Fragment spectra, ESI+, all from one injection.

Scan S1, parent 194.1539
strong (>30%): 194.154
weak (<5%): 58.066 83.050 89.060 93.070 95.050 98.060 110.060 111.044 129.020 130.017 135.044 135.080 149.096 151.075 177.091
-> Best ion formula, uncertain: C12H20NO+. This spectrum alone may not be enough to confirm it. Elutes at 3.2 min.

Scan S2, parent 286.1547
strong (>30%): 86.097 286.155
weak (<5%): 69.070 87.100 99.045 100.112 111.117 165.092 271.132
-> Likely formula C16H19N3O2 ([M+H]+, ion C16H20N3O2+). Elutes at 3.2 min.
Assigned peaks: m/z 69.070 C5H9+; m/z 86.097 C5H12N+; m/z 100.112 C6H14N+ (C10H6N2O2 lost); m/z 286.155 C16H20N3O2+ precursor

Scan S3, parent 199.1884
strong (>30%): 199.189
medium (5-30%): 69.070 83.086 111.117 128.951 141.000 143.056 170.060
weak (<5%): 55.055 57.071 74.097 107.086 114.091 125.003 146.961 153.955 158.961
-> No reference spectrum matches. No formula scored well. Elutes at 3.2 min.

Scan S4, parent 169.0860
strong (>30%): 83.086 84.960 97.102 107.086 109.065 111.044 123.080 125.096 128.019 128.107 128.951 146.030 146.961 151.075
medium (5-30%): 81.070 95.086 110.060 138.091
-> Likely formula C9H12O3 ([M+H]+, ion C9H13O3+). Elutes at 3.1 min.
Assigned peaks: m/z 81.070 C6H9+ (C3H4O3 lost); m/z 83.086 C6H11+ (C3H2O3 lost); m/z 95.086 C7H11+ (C2H2O3 lost); m/z 97.102 C7H13+ (C2O3 lost); m/z 107.086 C8H11+ (CH2O3 lost); m/z 109.065 C7H9O+ (C2H4O2 lost); m/z 111.044 C6H7O2+ (C3H6O lost); m/z 123.080 C8H11O+ (CH2O2 lost); m/z 125.096 C8H13O+ (CO2 lost); m/z 151.075 C9H11O2+ (H2O lost)

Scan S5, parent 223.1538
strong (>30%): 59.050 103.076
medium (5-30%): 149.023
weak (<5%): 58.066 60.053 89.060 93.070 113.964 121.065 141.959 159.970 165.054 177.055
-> Tentatively Tetraglyme, COCCOCCOCCOCCOC or a related isomer (C10H22O5, [M+H]+). Likely class: Organooxygen compounds. A better scan would help confirm this. Elutes at 3.2 min.
Assigned peaks: m/z 59.050 C3H7O+ (C7H16O4 lost); m/z 103.076 C5H11O2+ (C5H12O3 lost)
Structure candidates for C10H22O5 [M+H]+, most likely first: Tetraglyme, COCCOCCOCCOCCOC, p=0.44; other, p=0.56

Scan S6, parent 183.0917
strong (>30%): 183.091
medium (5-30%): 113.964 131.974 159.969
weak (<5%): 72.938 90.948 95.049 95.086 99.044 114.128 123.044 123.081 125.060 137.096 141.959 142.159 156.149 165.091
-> Best ion formula, uncertain: C12H11N2+. This spectrum alone may not be enough to confirm it. Elutes at 3.0 min.

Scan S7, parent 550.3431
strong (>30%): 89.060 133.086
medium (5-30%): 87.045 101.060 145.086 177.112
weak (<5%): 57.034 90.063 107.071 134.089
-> Tentatively OCCOCCOCCOCC(COCCOCCO)(COCCOCCO)COCCOCCO or a related isomer (C23H48O13, [M+NH4]+). Elutes at 3.2 min.
Assigned peaks: m/z 57.034 C3H5O+; m/z 87.045 C4H7O2+; m/z 89.060 C4H9O2+; m/z 101.060 C5H9O2+; m/z 133.086 C6H13O3+; m/z 145.086 C7H13O3+; m/z 177.112 C8H17O4+

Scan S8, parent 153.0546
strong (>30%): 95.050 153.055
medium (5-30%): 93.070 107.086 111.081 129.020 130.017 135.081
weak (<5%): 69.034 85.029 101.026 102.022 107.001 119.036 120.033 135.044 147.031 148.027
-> Likely formula C8H8O3 ([M+H]+, ion C8H9O3+). Elutes at 3.0 min.
Assigned peaks: m/z 69.034 C4H5O+ (C4H4O2 lost); m/z 85.029 C4H5O2+ (C4H4O lost); m/z 95.050 C6H7O+ (C2H2O2 lost); m/z 135.044 C8H7O2+ (H2O lost); m/z 153.055 C8H9O3+ precursor

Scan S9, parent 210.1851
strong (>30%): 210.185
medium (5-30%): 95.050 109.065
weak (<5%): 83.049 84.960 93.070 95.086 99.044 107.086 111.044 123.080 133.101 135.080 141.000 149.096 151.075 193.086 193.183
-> Best ion formula, uncertain: C13H24NO+. Elutes at 3.3 min.
Assigned peaks: m/z 83.049 C5H7O+ (C8H17N lost); m/z 93.070 C7H9+ (C6H15NO lost); m/z 95.050 C6H7O+ (C7H17N lost); m/z 95.086 C7H11+ (C6H13NO lost); m/z 107.086 C8H11+ (C5H13NO lost); m/z 109.065 C7H9O+ (C6H15N lost); m/z 123.080 C8H11O+ (C5H13N lost); m/z 133.101 C10H13+ (C3H11NO lost); m/z 210.185 C13H24NO+ precursor

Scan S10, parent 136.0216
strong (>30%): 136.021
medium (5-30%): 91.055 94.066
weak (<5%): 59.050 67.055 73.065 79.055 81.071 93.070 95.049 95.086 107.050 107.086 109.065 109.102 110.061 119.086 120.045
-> Best ion formula, uncertain: C7H6NS+. This spectrum alone may not be enough to confirm it. Elutes at 3.2 min.

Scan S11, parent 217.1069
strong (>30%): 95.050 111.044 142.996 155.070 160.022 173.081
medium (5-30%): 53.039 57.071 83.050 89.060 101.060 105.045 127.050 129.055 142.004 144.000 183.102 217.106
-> Best ion formula, uncertain: C10H17O5+. Elutes at 3.2 min.
Assigned peaks: m/z 53.039 C4H5+ (C6H12O5 lost); m/z 57.071 C4H9+ (C6H8O5 lost); m/z 83.050 C5H7O+ (C5H10O4 lost); m/z 89.060 C4H9O2+ (C6H8O3 lost); m/z 95.050 C6H7O+ (C4H10O4 lost); m/z 101.060 C5H9O2+ (C5H8O3 lost); m/z 111.044 C6H7O2+ (C4H10O3 lost); m/z 129.055 C6H9O3+ (C4H8O2 lost); m/z 155.070 C8H11O3+ (C2H6O2 lost); m/z 173.081 C8H13O4+ (C2H4O lost); m/z 217.106 C10H17O5+ precursor

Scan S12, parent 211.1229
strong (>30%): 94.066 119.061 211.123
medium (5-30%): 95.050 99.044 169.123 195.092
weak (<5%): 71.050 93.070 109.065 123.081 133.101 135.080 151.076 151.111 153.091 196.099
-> Best ion formula, uncertain: C14H15N2+. This spectrum alone may not be enough to confirm it. Elutes at 3.1 min.
Assigned peaks: m/z 93.070 C7H9+ (C7H6N2 lost); m/z 94.066 C6H8N+ (C8H7N lost); m/z 119.061 C7H7N2+ (C7H8 lost); m/z 133.101 C10H13+ (C4H2N2 lost); m/z 195.092 C13H11N2+ (CH4 lost); m/z 196.099 C13H12N2+•; m/z 211.123 C14H15N2+ precursor

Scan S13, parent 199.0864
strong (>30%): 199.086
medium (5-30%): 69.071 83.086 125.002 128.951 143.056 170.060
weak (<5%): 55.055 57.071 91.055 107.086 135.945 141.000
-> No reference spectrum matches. No formula scored well. Small ions: 107.086 C8H11+, 91.055 C7H7+. Elutes at 3.2 min.

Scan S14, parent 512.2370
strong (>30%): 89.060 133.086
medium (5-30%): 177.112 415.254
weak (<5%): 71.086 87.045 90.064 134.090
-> [M+NH4]+ of C18H38O13S; best candidate, uncertain: O=S(=O)(O)OCCOCCOCCOCCOCCOCCOCCOCCOCCO. Likely class: Organic sulfuric acids and derivatives. Elutes at 3.2 min.
Assigned peaks: m/z 87.045 C4H7O2+; m/z 89.060 C4H9O2+; m/z 133.086 C6H13O3+; m/z 177.112 C8H17O4+; m/z 415.254 C18H39O10+ (H3NO3S lost)
Structure candidates for C18H38O13S [M+NH4]+, most likely first: O=S(=O)(O)OCCOCCOCCOCCOCCOCCOCCOCCOCCO, p=0.70; other, p=0.30

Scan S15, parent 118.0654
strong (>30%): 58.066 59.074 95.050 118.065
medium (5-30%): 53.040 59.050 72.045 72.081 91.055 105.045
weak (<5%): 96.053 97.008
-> Best ion formula, uncertain: C8H8N+. This spectrum alone may not be enough to confirm it. Elutes at 3.1 min.

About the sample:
Source given for the study: Water
Method: in-house method, reversed-phase LC-HRMS
Material: river water passive sampler extract
